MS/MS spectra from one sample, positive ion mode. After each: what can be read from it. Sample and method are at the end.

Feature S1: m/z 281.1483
HIGH [30-100%]: 136.0757 [C8H10NO+] / 281.1497 [C14H21N2O4+ precursor]
MID [5-30%]: 72.0810 [C4H10N+] / 84.0809 [C5H10N+] / 86.0964 [C5H12N+] / 88.1121 [C5H14N+] / 91.0542 [C7H7+] / 99.0441 [C5H7O2+] / 116.0705 [C5H10NO2+] / 119.0491 [C8H7O+] / 120.0808 [C8H10N+] / 123.0790 / 130.0862 [C6H12NO2+] / 137.0791 / 234.1125 [C13H16NO3+ loss of CH5NO] / 262.1068 / 263.1060
LOW [0-5%]: 70.0654 [C4H8N+] / 81.0336 / 121.0647 / 122.0710 / 132.0806 / 166.0858 [C9H12NO2+] / 192.1020 / 235.1156 / 235.1441 [C13H19N2O2+ loss of CH2O2] / 263.1389 [C14H19N2O3+ loss of H2O] / 264.1223 [C14H18NO4+ loss of NH3]
Which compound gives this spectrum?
Tentatively Tyrosyl-Valine, CC(C)C(NC(=O)C(N)Cc1ccc(O)cc1)C(=O)O or a related isomer (C14H20N2O4, [M+H]+). Likely class: Carboxylic acids and derivatives. A better scan would help confirm this. Estimated probability 0.53. It comes off at 0.5 min.
Structure candidates for C14H20N2O4 [M+H]+, most likely first: Tyrosyl-Valine, CC(C)C(NC(=O)C(N)Cc1ccc(O)cc1)C(=O)O 17%; none of these 83%

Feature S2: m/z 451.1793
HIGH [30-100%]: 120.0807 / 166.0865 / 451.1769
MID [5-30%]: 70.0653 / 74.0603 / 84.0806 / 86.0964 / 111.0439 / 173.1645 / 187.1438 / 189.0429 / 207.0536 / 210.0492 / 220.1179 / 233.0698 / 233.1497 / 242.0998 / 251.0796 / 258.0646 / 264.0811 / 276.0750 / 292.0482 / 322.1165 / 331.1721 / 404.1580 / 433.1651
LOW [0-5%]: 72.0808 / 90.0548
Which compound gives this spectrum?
Low-mass fragments fit 120.0807 C8H10N+, 90.0548 C3H8NO2+, 86.0964 C5H12N+, 84.0806 C5H10N+, 74.0603 C3H8NO+, 72.0808 C4H10N+, 70.0653 C4H8N+. Possible markers: 120.0807 (phenylalanine immonium), 86.0964 (leucine or isoleucine immonium), 84.0806 (lysine or pipecolate immonium). No confident formula. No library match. It comes off at 0.5 min.

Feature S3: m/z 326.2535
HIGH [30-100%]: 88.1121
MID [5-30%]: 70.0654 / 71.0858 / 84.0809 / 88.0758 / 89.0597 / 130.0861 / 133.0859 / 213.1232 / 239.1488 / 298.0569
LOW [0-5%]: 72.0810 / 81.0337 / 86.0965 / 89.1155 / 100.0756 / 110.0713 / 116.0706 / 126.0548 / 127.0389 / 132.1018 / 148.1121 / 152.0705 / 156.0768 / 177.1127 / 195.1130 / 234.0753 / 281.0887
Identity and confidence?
Low-mass fragments fit 89.0597 C4H9O2+, 88.1121 C5H14N+, 88.0758 C4H10NO+, 84.0809 C5H10N+, 71.0858 C5H11+, 70.0654 C4H8N+. Possible markers: 89.0597 (polyethylene glycol unit). No confident formula. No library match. It comes off at 0.6 min.

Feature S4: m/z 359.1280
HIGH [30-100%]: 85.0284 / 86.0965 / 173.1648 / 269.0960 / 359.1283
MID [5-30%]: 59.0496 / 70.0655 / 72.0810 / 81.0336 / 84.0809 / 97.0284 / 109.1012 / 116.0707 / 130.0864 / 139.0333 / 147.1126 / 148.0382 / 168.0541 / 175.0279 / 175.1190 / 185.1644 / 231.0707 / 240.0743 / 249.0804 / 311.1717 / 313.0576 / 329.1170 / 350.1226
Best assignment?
Mass differences fit CH2O to 329.1170. Low-mass fragments fit 147.1126 C6H15N2O2+, 130.0864 C6H12NO2+, 116.0707 C5H10NO2+, 109.1012 C8H13+, 97.0284 C5H5O2+, 86.0965 C5H12N+, 85.0284 C4H5O2+, 84.0809 C5H10N+, 81.0336 C5H5O+, 72.0810 C4H10N+, 70.0655 C4H8N+, 59.0496 C3H7O+. Possible markers: 86.0965 (leucine or isoleucine immonium), 84.0809 (lysine or pipecolate immonium), 70.0655 (proline immonium). No confident formula. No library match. It comes off at 0.6 min.

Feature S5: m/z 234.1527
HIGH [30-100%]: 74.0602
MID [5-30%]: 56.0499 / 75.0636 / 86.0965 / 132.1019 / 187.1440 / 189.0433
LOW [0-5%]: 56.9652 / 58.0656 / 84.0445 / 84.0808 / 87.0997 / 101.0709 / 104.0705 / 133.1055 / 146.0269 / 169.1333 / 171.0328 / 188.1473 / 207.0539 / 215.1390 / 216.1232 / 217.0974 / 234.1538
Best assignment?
Tentatively Ile-Thr, CCC(C)C(N)C(=O)NC(C(=O)O)C(C)O or a related isomer (C10H20N2O4, [M+H]+). Likely class: Carboxylic acids and derivatives. What was isolated is the M+1 isotope of that ion. Estimated probability 0.50. It comes off at 0.6 min.

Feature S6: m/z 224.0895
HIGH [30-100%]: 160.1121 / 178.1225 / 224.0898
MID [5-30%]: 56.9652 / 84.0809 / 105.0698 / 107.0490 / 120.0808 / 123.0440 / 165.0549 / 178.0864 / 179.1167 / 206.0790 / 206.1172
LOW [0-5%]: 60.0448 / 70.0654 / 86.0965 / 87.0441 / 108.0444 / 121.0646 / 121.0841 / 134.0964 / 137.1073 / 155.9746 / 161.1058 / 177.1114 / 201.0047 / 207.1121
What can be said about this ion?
Tentative composition C9H15NNaO4+. A better scan would help confirm this. It comes off at 0.6 min.

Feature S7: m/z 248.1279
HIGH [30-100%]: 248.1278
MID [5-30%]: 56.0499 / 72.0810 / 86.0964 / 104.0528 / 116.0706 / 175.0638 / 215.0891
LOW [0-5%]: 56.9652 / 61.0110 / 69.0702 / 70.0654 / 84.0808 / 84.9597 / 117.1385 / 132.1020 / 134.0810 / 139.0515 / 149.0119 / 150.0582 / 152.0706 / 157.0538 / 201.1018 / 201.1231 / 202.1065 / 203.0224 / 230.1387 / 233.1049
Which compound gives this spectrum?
Likely formula C14H17NO3 ([M+H]+, ion C14H18NO3+). It comes off at 0.6 min.

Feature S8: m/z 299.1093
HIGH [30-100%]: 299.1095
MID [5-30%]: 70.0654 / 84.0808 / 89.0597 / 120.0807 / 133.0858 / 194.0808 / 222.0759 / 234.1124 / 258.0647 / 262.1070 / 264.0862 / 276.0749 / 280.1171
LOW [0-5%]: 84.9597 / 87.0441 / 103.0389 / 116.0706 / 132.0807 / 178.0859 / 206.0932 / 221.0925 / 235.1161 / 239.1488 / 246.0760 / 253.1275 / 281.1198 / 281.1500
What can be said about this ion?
Tentative composition C10H15N6O5+. This ion alone may not settle the call. It comes off at 0.6 min.

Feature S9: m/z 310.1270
HIGH [30-100%]: 200.0705 [C12H10NO2+] / 218.0813 [C12H12NO3+ loss of C3H8O3]
MID [5-30%]: 70.0654 [C4H8N+] / 72.0810 [C4H10N+] / 84.0808 [C5H10N+] / 110.0600 [C6H8NO+] / 130.0862 [C6H12NO2+] / 158.0600 [C10H8NO+] / 172.0758 [C11H10NO+] / 201.0740 / 219.0848 / 292.1167 [C15H18NO5+ loss of H2O] / 310.1275 [C15H20NO6+ precursor]
LOW [0-5%]: 86.0966 / 89.0598 / 103.0391 / 110.0711 / 111.0440 / 116.0705 / 120.0808 / 156.0767 / 195.1122 / 197.1279 / 202.0861 / 211.0682 / 236.0912 [C12H14NO4+ loss of C3H6O2] / 282.1912 / 291.1344
Annotation?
Tentative composition C15H20NO6+. Estimated probability 0.81. It comes off at 0.6 min.

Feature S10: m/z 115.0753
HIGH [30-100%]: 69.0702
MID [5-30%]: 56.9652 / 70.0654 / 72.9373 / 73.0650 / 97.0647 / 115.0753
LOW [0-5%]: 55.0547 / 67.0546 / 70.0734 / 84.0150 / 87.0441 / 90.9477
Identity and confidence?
Mass differences fit C2H2O to 73.0650, CH2O2 to 69.0702. Low-mass fragments fit 97.0647 C6H9O+, 73.0650 C4H9O+, 70.0654 C4H8N+, 69.0702 C5H9+. Possible markers: 70.0654 (proline immonium). No confident formula. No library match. It comes off at 0.6 min.

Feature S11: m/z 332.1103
HIGH [30-100%]: 332.1104 [C15H19NNaO6+ precursor]
MID [5-30%]: 86.0965 [C5H12N+]
LOW [0-5%]: 70.0653 [C4H8N+] / 72.0810 [C4H10N+] / 84.0445 [C4H6NO+] / 84.0809 [C5H10N+] / 87.0440 [C4H7O2+] / 90.0549 [C3H8NO2+] / 111.0439 [C6H7O2+] / 123.0439 [C7H7O2+] / 130.0863 [C6H12NO2+] / 149.0600 [C9H9O2+] / 157.1339 / 185.1647 / 186.0911 [C12H12NO+] / 196.1451 / 197.1284 / 203.0215 / 213.1597 / 215.1393 / 225.1234 / 246.1117 [C14H16NO3+ loss of CH3NaO3] / 258.0645 / 264.0177 / 271.1200 / 275.1095 / 276.0747 / 282.0297
Which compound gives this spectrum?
Likely formula C15H19NO6 ([M+Na]+, ion C15H19NNaO6+). This ion alone may not settle the call. Estimated probability 0.75. It comes off at 0.6 min.

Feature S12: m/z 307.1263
HIGH [30-100%]: 307.1266 [C13H20N2NaO5+ precursor]
MID [5-30%]: 56.0500 [C3H6N+] / 84.0808 [C5H10N+] / 111.0440 [C6H7O2+] / 122.0576 [C5H9NNaO+] / 134.0270 / 144.0656 [C6H10NO3+] / 186.0947 / 223.0750 / 237.9801 / 285.0757 / 289.1188
LOW [0-5%]: 70.0654 [C4H8N+] / 72.0810 [C4H10N+] / 81.0336 [C5H5O+] / 86.0964 [C5H12N+] / 98.0599 [C5H8NO+] / 116.0706 [C5H10NO2+] / 122.0712 / 130.0862 [C6H12NO2+] / 159.0912 [C10H11N2+] / 186.1125 [C9H16NO3+] / 195.1137 [C10H15N2O2+] / 219.9688 / 238.0381 / 242.0330 / 260.0426 / 262.1442
Annotation?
Tentative composition C13H20N2NaO5+. This ion alone may not settle the call. Estimated probability 0.58. It comes off at 0.6 min.

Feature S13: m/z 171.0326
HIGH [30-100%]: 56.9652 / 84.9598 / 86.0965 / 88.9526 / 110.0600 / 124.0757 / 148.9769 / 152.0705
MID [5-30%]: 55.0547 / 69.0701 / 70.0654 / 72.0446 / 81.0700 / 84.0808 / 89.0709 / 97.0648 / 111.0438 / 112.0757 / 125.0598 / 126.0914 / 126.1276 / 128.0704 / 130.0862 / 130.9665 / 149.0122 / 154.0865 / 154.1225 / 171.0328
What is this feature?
Low-mass fragments fit 110.0600 C6H8NO+, 70.0654 C4H8N+, 55.0547 C4H7+. Possible markers: 70.0654 (proline immonium). No confident formula. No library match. It comes off at 0.6 min.

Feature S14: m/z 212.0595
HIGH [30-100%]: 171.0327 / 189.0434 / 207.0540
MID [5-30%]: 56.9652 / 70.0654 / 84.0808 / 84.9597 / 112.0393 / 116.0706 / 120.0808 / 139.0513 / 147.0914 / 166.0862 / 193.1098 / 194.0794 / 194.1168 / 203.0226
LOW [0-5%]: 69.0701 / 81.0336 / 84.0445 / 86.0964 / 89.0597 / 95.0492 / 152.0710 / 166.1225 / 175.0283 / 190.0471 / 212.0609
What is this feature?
Low-mass fragments fit 147.0914 C9H11N2+, 120.0808 C8H10N+, 116.0706 C5H10NO2+, 84.0808 C5H10N+, 70.0654 C4H8N+. No confident formula. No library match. It comes off at 0.7 min.

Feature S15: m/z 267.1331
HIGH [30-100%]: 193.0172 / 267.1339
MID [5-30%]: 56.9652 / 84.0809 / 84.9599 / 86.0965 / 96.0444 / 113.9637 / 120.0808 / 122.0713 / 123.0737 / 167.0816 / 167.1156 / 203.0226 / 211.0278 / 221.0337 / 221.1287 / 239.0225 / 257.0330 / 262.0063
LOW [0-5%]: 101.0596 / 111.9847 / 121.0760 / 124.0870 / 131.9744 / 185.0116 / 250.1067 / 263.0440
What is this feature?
Tentative composition C13H19N2O4+. A better scan would help confirm this. It comes off at 0.7 min.

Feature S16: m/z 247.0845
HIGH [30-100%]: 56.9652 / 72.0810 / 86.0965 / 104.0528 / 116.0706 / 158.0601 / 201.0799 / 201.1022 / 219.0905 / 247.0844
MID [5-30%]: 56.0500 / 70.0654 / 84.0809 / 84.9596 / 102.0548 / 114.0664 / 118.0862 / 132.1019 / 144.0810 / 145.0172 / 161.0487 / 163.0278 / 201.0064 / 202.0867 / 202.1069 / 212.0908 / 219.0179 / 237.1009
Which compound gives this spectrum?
Mass differences fit CO to 219.0905, CH2O2 to 201.0799. Low-mass fragments fit 144.0810 C10H10N+, 132.1019 C6H14NO2+, 118.0862 C5H12NO2+, 116.0706 C5H10NO2+, 102.0548 C4H8NO2+, 86.0965 C5H12N+, 84.0809 C5H10N+, 72.0810 C4H10N+, 70.0654 C4H8N+, 56.0500 C3H6N+. Possible markers: 86.0965 (leucine or isoleucine immonium), 84.0809 (lysine or pipecolate immonium), 70.0654 (proline immonium). No confident formula. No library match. It comes off at 0.7 min.

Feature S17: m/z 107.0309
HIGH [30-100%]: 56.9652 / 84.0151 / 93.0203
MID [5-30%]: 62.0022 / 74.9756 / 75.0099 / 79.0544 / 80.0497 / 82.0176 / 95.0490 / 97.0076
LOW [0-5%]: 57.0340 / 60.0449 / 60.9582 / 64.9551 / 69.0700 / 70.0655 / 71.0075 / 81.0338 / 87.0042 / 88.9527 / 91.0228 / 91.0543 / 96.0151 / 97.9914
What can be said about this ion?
No confident formula. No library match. It comes off at 0.7 min.

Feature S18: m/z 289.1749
HIGH [30-100%]: 70.0654 [C4H8N+] / 72.0810 [C4H10N+] / 84.0446 [C4H6NO+] / 84.0808 [C5H10N+] / 86.0964 [C5H12N+] / 90.9765 / 130.0861 [C6H12NO2+] / 131.0813 [C5H11N2O2+] / 132.1018 [C6H14NO2+] / 144.1018 [C7H14NO2+] / 152.0707 [C8H10NO2+] / 159.0766 [C6H11N2O3+] / 175.1191
MID [5-30%]: 56.9653 / 74.0603 [C3H8NO+] / 84.9597 / 86.0601 [C4H8NO+] / 98.0964 [C6H12N+] / 107.0489 [C7H7O+] / 173.1281 [C8H17N2O2+] / 192.9102 / 216.0540 / 234.0654 / 248.8997 / 266.9098 / 271.1075 / 271.2001 / 272.1039
Best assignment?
Tentative composition C13H25N2O5+. A better scan would help confirm this. Estimated probability 0.72. It comes off at 0.7 min.

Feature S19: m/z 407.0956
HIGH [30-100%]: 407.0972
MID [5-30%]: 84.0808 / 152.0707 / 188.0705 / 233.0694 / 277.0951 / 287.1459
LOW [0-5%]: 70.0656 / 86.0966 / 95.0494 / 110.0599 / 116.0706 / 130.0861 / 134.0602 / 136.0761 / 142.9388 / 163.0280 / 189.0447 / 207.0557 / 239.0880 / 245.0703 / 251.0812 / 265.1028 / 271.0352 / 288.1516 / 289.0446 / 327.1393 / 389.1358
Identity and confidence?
Mass differences fit SO3 to 327.1393. Low-mass fragments fit 152.0707 C8H10NO2+, 116.0706 C5H10NO2+, 84.0808 C5H10N+, 70.0656 C4H8N+. Possible markers: 84.0808 (lysine or pipecolate immonium). No confident formula. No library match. It comes off at 0.7 min.

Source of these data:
Species: Homo sapiens
Mass spectrometer: Q Exactive
Study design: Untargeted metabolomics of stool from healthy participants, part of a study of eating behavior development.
Material: stool
Extract: ethanol-water (9:1)
Method: C18 RP-UHPLC, Q Exactive, positive mode
Clinical group: healthy
Title: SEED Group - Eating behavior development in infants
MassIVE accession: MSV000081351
